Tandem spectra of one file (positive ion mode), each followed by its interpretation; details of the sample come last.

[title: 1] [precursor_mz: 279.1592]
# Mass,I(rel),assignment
120.8827,41,
140.0243,50,
140.9980,44,
145.0383,31,
149.0236,1000,C8H5O3+
150.0284,128,
151.0350,46,
154.9422,34,
167.0420,40,
205.0867,149,C12H13O3+ (C4H10O lost)
213.9192,41,
263.1318,36,
263.1613,35,
279.1612,35,C16H23O4+ precursor
Tentatively Dibutyl phthalate, CCCCOC(=O)c1ccccc1C(=O)OCCCC or a related isomer (C16H22O4, [M+H]+). Likely class: Benzene and substituted derivatives. Elutes at 543 s.
Ranked candidates for C16H22O4 [M+H]+: Dibutyl phthalate, CCCCOC(=O)c1ccccc1C(=O)OCCCC 36%; Butyl isobutyl phthalate, CCCCOC(=O)c1ccccc1C(=O)OCC(C)C 13%; Diisobutyl phthalate, CC(C)COC(=O)c1ccccc1C(=O)OCC(C)C 9%; Octyl hydrogen phthalate, CCCCCCCCOC(=O)c1ccccc1C(=O)O 5%; not listed 37%

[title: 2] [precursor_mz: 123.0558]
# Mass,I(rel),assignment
78.0349,15,
80.0492,33,C5H6N+ (HNCO lost)
113.9672,8,
123.0557,1000,C6H7N2O+ precursor
Likely Nicotinamide, NC(=O)c1cccnc1 (C6H6N2O, [M+H]+). Elutes at 548 s.
Ranked candidates for C6H6N2O [M+H]+: Nicotinamide, NC(=O)c1cccnc1 71%; not listed 29%

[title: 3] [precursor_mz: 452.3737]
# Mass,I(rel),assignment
85.0282,149,C4H5O2+
109.1034,18,
113.0602,16,C6H9O2+
118.0882,11,
142.0249,13,
144.1029,27,C7H14NO2+
147.1175,11,C11H15+
161.0121,11,
166.1785,12,
180.0477,14,
192.9534,10,
203.1826,14,
217.1990,11,
218.1517,41,
218.1960,12,
235.2052,11,C16H27O+
241.1415,10,
249.2210,11,C17H29O+
296.0335,12,
332.1883,10,
337.2515,14,
350.7316,10,
362.8736,11,
367.2033,22,
390.6782,13,
393.1227,12,
408.1919,13,
412.0250,11,
432.7977,10,
433.2969,11,
444.2573,12,
447.2476,13,
449.7188,14,
450.3238,11,
450.3664,11,
452.3748,1000,C27H50NO4+ precursor
Best ion formula, uncertain: C27H50NO4+. Likely class: Fatty Acyls. Elutes at 553 s.

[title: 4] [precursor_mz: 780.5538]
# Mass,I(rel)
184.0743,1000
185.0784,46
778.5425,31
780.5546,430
Best ion formula, uncertain: C42H80NNaO8P+. This ion alone may not settle the call. Elutes at 563 s.

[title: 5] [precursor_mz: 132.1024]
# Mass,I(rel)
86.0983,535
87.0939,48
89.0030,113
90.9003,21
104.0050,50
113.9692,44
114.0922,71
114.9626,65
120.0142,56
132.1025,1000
Likely formula C6H13NO2 ([M+H]+, ion C6H14NO2+). Elutes at 566 s.

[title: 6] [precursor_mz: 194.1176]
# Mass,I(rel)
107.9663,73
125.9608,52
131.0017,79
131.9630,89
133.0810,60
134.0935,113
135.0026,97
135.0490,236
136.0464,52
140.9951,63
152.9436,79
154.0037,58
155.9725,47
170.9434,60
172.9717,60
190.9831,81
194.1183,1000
Best ion formula, uncertain: C11H16NO2+. Elutes at 569 s.

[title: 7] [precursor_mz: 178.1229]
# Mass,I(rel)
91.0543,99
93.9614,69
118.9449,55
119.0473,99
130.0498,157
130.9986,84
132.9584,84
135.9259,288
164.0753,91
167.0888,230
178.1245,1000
Fragments with one fitting formula: 91.0543 C7H7+. Commonly read as 91.0543 (benzyl or tropylium), though other structures fit. No confident formula. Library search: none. Elutes at 572 s.

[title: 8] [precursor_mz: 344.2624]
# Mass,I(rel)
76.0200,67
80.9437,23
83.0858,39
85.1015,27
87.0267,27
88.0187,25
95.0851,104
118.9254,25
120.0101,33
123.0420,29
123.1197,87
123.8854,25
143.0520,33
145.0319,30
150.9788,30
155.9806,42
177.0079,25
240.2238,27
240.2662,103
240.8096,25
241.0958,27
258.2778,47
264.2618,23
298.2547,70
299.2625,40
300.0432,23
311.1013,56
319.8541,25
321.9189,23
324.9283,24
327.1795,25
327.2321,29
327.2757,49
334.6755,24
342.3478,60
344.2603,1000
Fragments with one fitting formula: 95.0851 C7H11+, 85.1015 C6H13+, 83.0858 C6H11+. No confident formula. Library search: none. Elutes at 578 s.

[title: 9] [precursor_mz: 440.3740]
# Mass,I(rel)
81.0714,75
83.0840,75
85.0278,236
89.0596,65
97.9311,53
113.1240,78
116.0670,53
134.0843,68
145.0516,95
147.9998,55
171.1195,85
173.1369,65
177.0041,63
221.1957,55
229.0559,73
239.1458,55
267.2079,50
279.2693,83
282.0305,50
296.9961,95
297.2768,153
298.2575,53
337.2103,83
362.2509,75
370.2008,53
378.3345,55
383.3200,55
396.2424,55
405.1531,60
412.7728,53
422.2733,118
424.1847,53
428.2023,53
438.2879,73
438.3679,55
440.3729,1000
Best ion formula, uncertain: C26H50NO4+. Elutes at 582 s.

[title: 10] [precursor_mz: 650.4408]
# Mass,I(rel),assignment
124.9999,53,C2H6O4P+
184.0739,1000,C5H15NO4P+
185.0781,55,
650.4388,656,C33H65NO9P+ precursor
A weak lead: PC 25:1;O, C33H64NO9P, [M+H]+. Elutes at 584 s.

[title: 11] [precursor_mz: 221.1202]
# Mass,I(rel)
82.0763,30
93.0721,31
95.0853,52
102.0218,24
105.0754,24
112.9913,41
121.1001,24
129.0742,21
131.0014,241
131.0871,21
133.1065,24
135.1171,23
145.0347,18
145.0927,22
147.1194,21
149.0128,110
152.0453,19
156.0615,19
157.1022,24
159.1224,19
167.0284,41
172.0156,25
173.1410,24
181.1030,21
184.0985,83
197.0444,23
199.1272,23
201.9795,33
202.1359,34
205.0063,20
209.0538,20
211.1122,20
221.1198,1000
No confident formula. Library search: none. Elutes at 587 s.

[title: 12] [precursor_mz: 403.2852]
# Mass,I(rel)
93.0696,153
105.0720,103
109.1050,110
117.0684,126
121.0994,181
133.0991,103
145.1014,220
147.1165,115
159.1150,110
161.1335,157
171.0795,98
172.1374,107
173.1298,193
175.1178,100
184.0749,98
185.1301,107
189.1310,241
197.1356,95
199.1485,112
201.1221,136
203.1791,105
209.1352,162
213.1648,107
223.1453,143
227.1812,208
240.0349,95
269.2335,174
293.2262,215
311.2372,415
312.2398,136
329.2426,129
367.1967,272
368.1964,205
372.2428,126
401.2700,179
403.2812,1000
Precursor loses CH5N to 372.2428. Fragments with one fitting formula: 147.1165 C11H15+, 145.1014 C11H13+, 93.0696 C7H9+. No confident formula. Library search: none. Elutes at 587 s.

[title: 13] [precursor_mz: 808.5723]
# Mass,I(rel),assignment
124.9986,36,
133.1013,31,
184.0734,1000,C5H15NO4P+
185.0776,102,
627.5363,137,C41H71O4+
628.5418,74,C37H75NO4P+
806.5696,67,
808.5718,191,C42H83NO11P+ precursor
Tentatively CCCCCCCCCCCCCCCC(=O)OCC(COP(=O)([O-])OCC[N+](C)(C)C)OC(=O)CCCCCCCC1OOC(CCCCCCCC)O1 or a related isomer (C42H82NO11P, [M+H]+). This scan alone may not settle the call. Elutes at 589 s.

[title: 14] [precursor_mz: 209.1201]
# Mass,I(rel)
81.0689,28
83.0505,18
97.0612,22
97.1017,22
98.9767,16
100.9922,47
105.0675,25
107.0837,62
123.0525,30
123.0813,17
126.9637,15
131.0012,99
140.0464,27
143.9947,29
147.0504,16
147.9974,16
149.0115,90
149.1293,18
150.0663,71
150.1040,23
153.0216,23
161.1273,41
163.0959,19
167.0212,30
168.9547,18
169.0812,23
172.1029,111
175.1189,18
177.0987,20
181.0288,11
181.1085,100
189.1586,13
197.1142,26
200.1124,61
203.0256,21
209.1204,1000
No confident formula. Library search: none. Elutes at 591 s.

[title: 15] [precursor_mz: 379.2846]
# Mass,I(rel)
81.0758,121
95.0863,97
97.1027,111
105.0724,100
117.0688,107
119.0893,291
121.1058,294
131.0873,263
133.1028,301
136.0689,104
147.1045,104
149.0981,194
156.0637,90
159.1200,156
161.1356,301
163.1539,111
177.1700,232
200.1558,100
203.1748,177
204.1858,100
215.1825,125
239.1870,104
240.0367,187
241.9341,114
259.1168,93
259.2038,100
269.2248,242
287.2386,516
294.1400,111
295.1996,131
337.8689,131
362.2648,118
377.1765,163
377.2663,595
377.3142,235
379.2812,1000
Fragments with one fitting formula: 95.0863 C7H11+. No confident formula. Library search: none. Elutes at 591 s.

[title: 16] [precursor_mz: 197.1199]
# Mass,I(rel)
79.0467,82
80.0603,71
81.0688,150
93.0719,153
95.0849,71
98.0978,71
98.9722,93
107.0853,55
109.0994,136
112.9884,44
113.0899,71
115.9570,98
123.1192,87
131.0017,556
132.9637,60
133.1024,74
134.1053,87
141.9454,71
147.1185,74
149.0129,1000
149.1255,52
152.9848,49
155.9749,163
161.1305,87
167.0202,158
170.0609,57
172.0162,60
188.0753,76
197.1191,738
No confident formula. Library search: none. Elutes at 593 s.

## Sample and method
Sample origin: Mus musculus
MS platform: Bruker impact HD (Q-TOF)
Study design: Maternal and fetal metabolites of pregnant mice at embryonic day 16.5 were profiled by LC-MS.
Time: embryonic day 16.5
Project: Maternal and fetal metabolites GF/SPF E16.5 (mouse)
MassIVE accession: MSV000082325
